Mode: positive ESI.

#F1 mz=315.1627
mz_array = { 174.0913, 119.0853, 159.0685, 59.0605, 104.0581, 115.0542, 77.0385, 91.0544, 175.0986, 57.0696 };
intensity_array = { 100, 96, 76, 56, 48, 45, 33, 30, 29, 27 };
ann = ["", "C9H11+", "C7H12ClN2+", "C2H7N2+", "", "C9H7+", "C6H5+", "C7H7+", "", "C4H9+"]
Best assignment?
Tentative composition C19H24ClN2+.

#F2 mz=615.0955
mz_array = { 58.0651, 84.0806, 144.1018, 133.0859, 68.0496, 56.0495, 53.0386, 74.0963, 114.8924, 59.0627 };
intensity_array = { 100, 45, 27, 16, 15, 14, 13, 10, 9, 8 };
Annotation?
Low-mass fragments fit 144.1018 C7H14NO2+, 133.0859 C6H13O3+, 84.0806 C5H10N+, 74.0963 C4H12N+, 68.0496 C4H6N+, 58.0651 C3H8N+, 56.0495 C3H6N+, 53.0386 C4H5+.

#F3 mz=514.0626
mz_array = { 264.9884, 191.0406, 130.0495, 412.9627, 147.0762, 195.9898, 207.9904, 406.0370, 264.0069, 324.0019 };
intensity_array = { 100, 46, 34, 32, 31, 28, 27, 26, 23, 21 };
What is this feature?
Low-mass fragments fit 147.0762 C5H11N2O3+, 130.0495 C5H8NO3+.

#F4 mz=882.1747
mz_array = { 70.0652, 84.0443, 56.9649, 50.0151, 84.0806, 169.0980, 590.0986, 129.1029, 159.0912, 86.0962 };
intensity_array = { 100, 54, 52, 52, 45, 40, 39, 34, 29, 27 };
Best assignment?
Low-mass fragments fit 159.0912 C10H11N2+, 129.1029 C6H13N2O+, 86.0962 C5H12N+, 84.0806 C5H10N+, 84.0443 C4H6NO+, 70.0652 C4H8N+.

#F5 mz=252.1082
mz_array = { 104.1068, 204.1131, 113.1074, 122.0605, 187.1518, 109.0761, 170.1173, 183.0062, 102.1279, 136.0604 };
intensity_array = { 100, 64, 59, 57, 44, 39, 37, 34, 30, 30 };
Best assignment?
Low-mass fragments fit 113.1074 C6H13N2+, 109.0761 C6H9N2+, 104.1068 C5H14NO+.

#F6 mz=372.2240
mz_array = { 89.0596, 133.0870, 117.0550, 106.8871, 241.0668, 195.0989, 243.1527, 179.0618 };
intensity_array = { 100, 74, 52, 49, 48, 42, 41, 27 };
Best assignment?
Likely O=C(O)CCOCCOCCOCCOCCOCCOCCO (C15H30O9, [M+NH4]+).

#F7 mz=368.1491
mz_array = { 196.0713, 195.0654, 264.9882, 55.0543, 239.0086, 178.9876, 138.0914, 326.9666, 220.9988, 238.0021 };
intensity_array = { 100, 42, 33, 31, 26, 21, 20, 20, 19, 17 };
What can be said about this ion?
Low-mass fragments fit 138.0914 C8H12NO+, 55.0543 C4H7+.

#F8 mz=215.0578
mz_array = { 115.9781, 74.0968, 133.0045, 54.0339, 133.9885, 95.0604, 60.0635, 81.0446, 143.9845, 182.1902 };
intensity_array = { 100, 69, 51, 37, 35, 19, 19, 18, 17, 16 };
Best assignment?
Low-mass fragments fit 95.0604 C5H7N2+, 81.0446 C4H5N2+, 54.0339 C3H4N+.

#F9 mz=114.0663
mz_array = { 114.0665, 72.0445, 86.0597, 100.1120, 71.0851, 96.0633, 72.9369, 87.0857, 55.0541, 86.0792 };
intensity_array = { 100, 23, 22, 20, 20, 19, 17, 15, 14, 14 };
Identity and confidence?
Ion C4H8N3O+, likely [M+H]+ of C4H7N3O; structure open.

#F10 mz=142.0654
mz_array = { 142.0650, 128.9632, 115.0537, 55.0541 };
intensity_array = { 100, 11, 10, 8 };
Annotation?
Tentative composition C10H8N+.

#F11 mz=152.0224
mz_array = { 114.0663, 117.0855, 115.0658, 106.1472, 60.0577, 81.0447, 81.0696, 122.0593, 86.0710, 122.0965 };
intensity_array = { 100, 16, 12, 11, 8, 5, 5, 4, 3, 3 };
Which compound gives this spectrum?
Unassigned.

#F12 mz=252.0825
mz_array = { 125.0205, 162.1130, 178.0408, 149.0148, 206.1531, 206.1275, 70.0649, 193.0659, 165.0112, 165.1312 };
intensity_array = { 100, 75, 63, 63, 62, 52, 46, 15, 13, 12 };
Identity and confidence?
Low-mass fragments fit 70.0649 C4H8N+.

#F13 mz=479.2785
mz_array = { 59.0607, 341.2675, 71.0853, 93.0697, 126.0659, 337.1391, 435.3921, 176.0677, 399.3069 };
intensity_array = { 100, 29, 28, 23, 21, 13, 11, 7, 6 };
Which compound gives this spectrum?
Low-mass fragments fit 126.0659 C5H8N3O+, 93.0697 C7H9+, 71.0853 C5H11+, 59.0607 C2H7N2+.

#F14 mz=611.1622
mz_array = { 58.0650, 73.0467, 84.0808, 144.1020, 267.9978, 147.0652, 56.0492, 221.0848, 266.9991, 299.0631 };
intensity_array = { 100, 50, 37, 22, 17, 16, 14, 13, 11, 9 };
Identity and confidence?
Low-mass fragments fit 144.1020 C7H14NO2+, 84.0808 C5H10N+, 58.0650 C3H8N+, 56.0492 C3H6N+.

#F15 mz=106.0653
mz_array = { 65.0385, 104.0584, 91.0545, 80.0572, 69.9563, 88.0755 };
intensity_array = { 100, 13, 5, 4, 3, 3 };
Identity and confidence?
Low-mass fragments fit 65.0385 C5H5+. Ranked ion formulas (unconfirmed): C7H8N+, score 0.83. Top candidate: [M+H]+ of C7H7N.
